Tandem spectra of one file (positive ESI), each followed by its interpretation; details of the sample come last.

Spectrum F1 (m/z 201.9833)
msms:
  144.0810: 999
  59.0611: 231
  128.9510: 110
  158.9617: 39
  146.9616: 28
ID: Reads as inorganic or metal-containing ion. A better scan would help confirm this. Observed at 393 s.

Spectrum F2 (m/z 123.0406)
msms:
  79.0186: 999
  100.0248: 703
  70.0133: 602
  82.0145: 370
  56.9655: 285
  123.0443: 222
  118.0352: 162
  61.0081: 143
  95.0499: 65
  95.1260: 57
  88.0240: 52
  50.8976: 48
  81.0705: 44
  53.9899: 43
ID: Reads as magnesium adduct ion (MgC4H7N2O+). Observed at 394 s.

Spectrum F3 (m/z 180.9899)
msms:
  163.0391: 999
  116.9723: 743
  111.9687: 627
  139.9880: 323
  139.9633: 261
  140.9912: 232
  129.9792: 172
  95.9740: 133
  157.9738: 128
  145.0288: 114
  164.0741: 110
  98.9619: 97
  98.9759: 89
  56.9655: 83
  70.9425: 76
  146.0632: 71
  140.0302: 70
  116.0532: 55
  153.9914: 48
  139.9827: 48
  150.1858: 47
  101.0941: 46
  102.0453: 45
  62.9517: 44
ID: Reads as inorganic or metal-containing ion. A better scan would help confirm this. Observed at 394 s.

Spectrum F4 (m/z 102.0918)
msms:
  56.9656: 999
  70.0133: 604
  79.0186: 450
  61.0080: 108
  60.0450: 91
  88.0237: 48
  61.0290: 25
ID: Tentative composition C5H12NO+. This ion alone may not settle the call. Some main peaks are unassigned, so the spectrum may be mixed. Observed at 394 s.

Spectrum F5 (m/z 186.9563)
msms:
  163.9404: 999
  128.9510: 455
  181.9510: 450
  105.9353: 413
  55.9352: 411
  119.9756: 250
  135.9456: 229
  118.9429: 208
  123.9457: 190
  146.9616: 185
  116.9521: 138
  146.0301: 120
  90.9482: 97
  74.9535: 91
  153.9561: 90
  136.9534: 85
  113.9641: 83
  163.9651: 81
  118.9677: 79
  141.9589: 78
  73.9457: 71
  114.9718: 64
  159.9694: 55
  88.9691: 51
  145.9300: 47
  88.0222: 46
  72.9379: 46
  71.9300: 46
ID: Reads as inorganic or metal-containing ion. Observed at 394 s.

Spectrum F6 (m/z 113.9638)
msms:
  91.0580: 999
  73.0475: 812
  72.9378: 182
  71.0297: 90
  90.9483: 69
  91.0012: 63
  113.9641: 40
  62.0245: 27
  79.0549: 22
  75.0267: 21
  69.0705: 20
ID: Reads as iron adduct ion (FeC2H4NO+). A better scan would help confirm this. Observed at 395 s.

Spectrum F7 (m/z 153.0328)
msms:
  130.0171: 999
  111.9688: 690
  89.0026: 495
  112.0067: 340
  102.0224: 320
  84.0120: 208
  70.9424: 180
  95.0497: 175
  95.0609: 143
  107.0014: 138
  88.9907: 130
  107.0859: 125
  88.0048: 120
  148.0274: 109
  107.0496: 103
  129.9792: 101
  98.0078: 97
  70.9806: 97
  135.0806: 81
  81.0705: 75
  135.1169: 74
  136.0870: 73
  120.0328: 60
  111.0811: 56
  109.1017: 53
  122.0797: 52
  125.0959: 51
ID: Reads as magnesium adduct ion (MgC5H9N2S+). Observed at 396 s.

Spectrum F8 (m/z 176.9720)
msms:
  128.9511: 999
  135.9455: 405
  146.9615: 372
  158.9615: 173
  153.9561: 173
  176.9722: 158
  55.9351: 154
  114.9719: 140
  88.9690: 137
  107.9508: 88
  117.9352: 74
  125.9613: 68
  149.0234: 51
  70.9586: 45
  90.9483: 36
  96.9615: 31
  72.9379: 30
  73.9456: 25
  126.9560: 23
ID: Reads as inorganic or metal-containing ion. Observed at 396 s.

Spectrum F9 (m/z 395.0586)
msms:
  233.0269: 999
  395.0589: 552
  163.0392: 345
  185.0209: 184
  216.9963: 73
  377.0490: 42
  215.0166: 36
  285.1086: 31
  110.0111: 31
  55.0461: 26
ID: [M+Na]+ of C15H16O11; best candidate, uncertain: 2-O-caffeoylglucaric acid, O=C(C=Cc1ccc(O)c(O)c1)OC(C(=O)O)C(O)C(O)C(O)C(=O)O. Likely class: Organooxygen compounds. Observed at 396 s.
Assigned peaks: m/z 163.0392 C9H7O3+; m/z 185.0209 C9H6NaO3+; m/z 216.9963 C5H6NaO8+; m/z 233.0269 C6H10NaO8+; m/z 377.0490 C15H14NaO10+ (loss of H2O); m/z 395.0589 precursor
Possible structures for C15H16O11 [M+Na]+ (probability): 59% 2-O-caffeoylglucaric acid, O=C(C=Cc1ccc(O)c(O)c1)OC(C(=O)O)C(O)C(O)C(O)C(=O)O; 4% O=C(C=Cc1ccc(O)c(O)c1)OC(=O)C(O)C(O)C(O)C(O)C(=O)O; 37% other

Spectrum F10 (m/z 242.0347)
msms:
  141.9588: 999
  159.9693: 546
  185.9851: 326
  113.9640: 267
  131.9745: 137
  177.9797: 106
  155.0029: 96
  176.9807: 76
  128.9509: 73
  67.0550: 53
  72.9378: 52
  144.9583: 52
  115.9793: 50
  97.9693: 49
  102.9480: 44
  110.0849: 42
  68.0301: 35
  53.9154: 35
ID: Reads as inorganic or metal-containing ion. Observed at 397 s.

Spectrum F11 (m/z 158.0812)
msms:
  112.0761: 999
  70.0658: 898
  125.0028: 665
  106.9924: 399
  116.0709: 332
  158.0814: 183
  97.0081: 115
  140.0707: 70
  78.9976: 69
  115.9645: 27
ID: Likely N-acetylproline, CC(=O)N1CCCC1C(=O)O (C7H11NO3, [M+H]+). Likely class: Carboxylic acids and derivatives. Observed at 397 s.
Assigned peaks: m/z 70.0658 C4H8N+ pyrrolinium (proline/pyrrolidine immonium); m/z 112.0761 C6H10NO+ (loss of CH2O2); m/z 116.0709 C5H10NO2+ (loss of C2H2O); m/z 140.0707 C7H10NO2+ (loss of H2O); m/z 158.0814 precursor
Possible structures for C7H11NO3 [M+H]+ (probability): 79% N-acetylproline, CC(=O)N1CCCC1C(=O)O; 3% 2-acetamidopent-4-enoic acid, C=CCC(NC(C)=O)C(=O)O; 18% other

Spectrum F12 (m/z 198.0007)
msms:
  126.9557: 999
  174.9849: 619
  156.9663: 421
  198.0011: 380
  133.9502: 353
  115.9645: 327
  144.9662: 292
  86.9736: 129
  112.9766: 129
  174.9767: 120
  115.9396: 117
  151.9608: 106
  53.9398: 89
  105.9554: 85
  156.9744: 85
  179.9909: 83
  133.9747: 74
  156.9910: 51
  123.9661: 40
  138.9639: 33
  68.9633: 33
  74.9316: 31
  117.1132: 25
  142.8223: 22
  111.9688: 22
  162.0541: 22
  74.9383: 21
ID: Reads as inorganic or metal-containing ion. Observed at 397 s.

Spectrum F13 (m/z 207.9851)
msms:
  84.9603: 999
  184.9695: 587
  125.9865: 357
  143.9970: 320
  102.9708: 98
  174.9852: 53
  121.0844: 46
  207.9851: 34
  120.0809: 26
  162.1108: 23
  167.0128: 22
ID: Reads as inorganic or metal-containing ion. Observed at 398 s.

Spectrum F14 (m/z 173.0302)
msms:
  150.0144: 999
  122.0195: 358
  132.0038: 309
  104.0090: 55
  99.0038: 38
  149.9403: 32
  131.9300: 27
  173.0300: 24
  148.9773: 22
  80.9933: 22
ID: Reads as inorganic or metal-containing ion. A better scan would help confirm this. Observed at 399 s.

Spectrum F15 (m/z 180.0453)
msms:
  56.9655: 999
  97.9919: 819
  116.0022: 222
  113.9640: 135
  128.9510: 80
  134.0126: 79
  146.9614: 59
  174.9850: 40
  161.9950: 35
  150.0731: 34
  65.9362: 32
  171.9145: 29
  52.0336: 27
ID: Reads as calcium adduct ion (CaC6H10N3O+). Observed at 399 s.

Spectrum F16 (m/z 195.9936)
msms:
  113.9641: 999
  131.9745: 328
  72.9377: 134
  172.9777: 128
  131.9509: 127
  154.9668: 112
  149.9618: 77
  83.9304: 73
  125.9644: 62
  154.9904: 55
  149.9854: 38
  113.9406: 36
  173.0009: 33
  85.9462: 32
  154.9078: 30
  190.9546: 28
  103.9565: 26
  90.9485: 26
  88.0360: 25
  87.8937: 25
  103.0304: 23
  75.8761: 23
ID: Reads as inorganic or metal-containing ion. Observed at 400 s.

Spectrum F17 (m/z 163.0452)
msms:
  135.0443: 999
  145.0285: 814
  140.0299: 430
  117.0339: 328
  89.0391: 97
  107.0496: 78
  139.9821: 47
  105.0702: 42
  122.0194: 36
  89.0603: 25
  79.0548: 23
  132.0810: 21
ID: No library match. No confident formula. Low-mass fragments fit 89.0391 C7H5+. Observed at 401 s.

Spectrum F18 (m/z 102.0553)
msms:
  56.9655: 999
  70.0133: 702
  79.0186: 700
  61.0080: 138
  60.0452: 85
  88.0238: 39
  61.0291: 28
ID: Tentative composition C4H8NO2+. Some main peaks are unassigned, so the spectrum may be mixed. Observed at 401 s.

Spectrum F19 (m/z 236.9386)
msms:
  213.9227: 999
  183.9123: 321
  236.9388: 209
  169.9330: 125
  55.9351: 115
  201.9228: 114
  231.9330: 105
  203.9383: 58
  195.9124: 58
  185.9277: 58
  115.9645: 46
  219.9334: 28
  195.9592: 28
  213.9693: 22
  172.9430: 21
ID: Reads as inorganic or metal-containing ion. Observed at 401 s.

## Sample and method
Organism or sample type: Gossypium
Instrument: Q Exactive
Preparation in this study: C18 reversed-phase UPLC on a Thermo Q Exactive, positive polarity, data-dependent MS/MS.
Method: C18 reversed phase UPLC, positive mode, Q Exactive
Material: cotton leaves
Dataset: Massive Cotton pos gutcontent faeces
